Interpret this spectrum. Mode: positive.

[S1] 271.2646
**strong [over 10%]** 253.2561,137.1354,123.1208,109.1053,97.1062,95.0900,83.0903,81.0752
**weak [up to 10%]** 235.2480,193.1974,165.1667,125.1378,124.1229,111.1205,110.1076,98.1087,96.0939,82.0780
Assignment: Tentative composition C17H35O2+. A better scan would help confirm this. Some main peaks are unassigned, so the spectrum may be mixed. RT 367 s.

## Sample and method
Sample origin: Homo sapiens
MS platform: impact
This injection: material: feces; extract: ethanol-water (9:1); method: C18 reverse phase, ESI positive, Maxis Impact HD; clinical group: healthy; time: day 0
Dataset: Malawi Legume Study
Repository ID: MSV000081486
